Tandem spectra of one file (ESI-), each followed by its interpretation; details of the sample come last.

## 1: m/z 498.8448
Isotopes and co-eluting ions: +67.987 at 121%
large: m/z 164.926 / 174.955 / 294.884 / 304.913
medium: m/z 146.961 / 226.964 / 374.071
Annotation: Likely inorganic or metal-containing ion. Retention 14.1 min. Collision energy 35.

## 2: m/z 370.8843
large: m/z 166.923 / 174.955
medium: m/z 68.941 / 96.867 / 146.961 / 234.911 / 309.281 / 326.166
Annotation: Likely inorganic or metal-containing ion. This scan alone may not settle the call. The spectrum may be mixed. Retention 14.1 min. Collision energy 35.

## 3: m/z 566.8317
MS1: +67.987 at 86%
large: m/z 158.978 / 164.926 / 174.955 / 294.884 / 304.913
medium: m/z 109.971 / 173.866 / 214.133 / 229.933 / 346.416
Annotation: Likely inorganic or metal-containing ion. Retention 14.1 min. Collision energy 35.

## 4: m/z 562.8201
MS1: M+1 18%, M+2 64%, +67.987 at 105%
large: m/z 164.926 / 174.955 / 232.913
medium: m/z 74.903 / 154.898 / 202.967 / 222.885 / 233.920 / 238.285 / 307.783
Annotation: Likely inorganic or metal-containing ion. Retention 14.1 min. Collision energy 35.

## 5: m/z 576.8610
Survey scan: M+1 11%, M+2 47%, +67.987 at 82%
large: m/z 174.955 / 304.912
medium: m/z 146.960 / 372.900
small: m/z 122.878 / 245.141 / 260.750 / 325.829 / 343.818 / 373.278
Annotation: Likely inorganic or metal-containing ion. Retention 14.2 min. Collision energy 35.

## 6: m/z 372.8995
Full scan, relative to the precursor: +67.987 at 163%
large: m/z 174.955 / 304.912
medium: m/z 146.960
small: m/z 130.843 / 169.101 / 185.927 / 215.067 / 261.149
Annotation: Likely inorganic or metal-containing ion. Retention 14.2 min. Collision energy 35.

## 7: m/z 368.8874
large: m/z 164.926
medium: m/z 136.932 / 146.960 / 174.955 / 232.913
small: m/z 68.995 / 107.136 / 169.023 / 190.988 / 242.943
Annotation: Likely inorganic or metal-containing ion. The spectrum may be mixed. Retention 14.2 min. Collision energy 35.

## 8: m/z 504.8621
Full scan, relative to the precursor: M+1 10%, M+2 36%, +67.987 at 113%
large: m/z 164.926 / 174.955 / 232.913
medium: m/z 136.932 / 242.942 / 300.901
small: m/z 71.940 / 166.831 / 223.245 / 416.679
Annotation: Likely inorganic or metal-containing ion. Retention 14.2 min. Collision energy 35.

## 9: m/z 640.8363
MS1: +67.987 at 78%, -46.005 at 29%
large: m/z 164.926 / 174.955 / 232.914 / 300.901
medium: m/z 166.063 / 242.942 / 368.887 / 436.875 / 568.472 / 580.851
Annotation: Likely inorganic or metal-containing ion. Retention 14.2 min. Collision energy 35.

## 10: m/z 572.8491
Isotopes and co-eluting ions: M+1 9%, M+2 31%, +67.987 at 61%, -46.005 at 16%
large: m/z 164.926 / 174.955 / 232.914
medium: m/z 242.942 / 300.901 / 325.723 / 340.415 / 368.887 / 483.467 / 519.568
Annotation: Likely inorganic or metal-containing ion. Retention 14.2 min. Collision energy 35.

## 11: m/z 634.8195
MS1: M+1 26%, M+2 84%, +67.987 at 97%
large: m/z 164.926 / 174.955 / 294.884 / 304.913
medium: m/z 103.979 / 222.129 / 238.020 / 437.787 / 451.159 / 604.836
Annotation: Likely inorganic or metal-containing ion. Retention 14.2 min. Collision energy 35.

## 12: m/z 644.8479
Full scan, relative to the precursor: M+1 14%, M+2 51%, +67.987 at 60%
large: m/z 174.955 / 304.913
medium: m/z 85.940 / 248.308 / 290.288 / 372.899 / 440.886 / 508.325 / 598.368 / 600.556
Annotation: Likely inorganic or metal-containing ion. Retention 14.2 min. Collision energy 35.

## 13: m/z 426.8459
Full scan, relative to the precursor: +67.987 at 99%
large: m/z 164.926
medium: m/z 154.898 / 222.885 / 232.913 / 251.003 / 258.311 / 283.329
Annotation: Likely inorganic or metal-containing ion. Retention 14.2 min. Collision energy 35.

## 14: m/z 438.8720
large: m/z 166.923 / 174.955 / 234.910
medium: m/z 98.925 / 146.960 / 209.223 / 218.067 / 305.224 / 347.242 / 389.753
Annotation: Likely inorganic or metal-containing ion. The spectrum may be mixed. Retention 14.2 min. Collision energy 35.

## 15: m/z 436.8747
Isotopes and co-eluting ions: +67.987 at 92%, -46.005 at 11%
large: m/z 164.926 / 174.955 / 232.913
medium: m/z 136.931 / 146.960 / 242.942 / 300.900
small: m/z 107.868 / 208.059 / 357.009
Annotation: Likely inorganic or metal-containing ion. Retention 14.2 min. Collision energy 35.

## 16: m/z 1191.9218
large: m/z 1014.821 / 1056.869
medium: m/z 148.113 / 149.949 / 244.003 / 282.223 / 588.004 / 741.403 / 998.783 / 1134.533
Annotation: No annotation. Retention 14.2 min. Collision energy 35.

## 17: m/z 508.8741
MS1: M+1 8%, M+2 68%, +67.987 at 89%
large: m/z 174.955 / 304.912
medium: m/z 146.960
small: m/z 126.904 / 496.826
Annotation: Likely inorganic or metal-containing ion. Retention 14.2 min. Collision energy 35.

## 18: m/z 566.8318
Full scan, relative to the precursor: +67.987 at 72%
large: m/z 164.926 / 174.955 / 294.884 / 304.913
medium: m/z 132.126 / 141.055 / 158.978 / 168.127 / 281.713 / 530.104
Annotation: Likely inorganic or metal-containing ion. Retention 14.2 min. Collision energy 35.

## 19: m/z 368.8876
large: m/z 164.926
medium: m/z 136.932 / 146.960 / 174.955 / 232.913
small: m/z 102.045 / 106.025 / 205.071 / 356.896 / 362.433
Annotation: Likely inorganic or metal-containing ion. The spectrum may be mixed. Retention 14.2 min. Collision energy 35.

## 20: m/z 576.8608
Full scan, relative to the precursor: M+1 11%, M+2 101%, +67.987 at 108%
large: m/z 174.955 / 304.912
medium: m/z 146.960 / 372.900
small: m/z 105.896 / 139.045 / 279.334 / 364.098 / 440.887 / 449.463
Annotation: Likely inorganic or metal-containing ion. Retention 14.2 min. Collision energy 35.

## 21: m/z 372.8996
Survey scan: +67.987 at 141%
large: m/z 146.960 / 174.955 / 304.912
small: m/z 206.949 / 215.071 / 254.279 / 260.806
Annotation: Likely inorganic or metal-containing ion. Retention 14.2 min. Collision energy 35.

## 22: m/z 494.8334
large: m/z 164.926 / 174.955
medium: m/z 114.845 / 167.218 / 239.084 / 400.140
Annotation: Likely inorganic or metal-containing ion. This scan alone may not settle the call. The spectrum may be mixed. Retention 14.2 min. Collision energy 35.

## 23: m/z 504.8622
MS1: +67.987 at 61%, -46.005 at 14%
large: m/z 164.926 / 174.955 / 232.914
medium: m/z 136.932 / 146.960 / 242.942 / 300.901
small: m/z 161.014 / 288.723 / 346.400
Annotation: Likely inorganic or metal-containing ion. Retention 14.2 min. Collision energy 35.

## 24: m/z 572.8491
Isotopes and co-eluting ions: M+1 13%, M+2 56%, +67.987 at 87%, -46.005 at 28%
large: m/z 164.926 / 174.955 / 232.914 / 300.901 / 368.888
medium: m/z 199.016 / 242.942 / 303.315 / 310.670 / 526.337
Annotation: Likely inorganic or metal-containing ion. Retention 14.2 min. Collision energy 35.

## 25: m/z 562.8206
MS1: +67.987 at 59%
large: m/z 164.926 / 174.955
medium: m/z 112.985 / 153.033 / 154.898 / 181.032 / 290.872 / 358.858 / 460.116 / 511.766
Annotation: Likely inorganic or metal-containing ion. Retention 14.2 min. Collision energy 35.

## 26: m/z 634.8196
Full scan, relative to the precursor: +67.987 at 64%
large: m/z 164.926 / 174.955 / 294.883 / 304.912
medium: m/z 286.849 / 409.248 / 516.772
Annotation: Likely inorganic or metal-containing ion. Retention 14.2 min. Collision energy 35.

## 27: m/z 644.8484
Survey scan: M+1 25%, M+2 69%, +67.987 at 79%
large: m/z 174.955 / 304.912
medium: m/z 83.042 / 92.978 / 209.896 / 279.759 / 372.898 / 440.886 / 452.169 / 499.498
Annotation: Likely inorganic or metal-containing ion. Retention 14.2 min. Collision energy 35.

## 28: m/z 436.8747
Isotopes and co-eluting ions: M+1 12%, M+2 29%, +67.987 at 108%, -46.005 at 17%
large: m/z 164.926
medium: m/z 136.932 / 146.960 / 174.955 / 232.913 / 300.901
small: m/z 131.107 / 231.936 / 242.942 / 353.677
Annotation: Likely inorganic or metal-containing ion. Retention 14.3 min. Collision energy 35.

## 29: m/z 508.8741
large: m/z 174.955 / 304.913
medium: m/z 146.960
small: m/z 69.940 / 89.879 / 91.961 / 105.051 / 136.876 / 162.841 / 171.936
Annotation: Likely inorganic or metal-containing ion. The spectrum may be mixed. Retention 14.3 min. Collision energy 35.

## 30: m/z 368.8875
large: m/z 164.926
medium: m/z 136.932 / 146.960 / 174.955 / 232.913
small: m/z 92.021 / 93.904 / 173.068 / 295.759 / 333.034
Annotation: Likely inorganic or metal-containing ion. The spectrum may be mixed. Retention 14.3 min. Collision energy 35.

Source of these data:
Species: Homo sapiens
Mass spectrometer: Obitrap ID-X Tribrid
Sample: time: 2-10 days (fresh, pre-placement); decomposition stage: Fresh; clinical group: deceased body donor; material: tibial bone; method: HILIC, negative ESI, metabolomics
Dataset: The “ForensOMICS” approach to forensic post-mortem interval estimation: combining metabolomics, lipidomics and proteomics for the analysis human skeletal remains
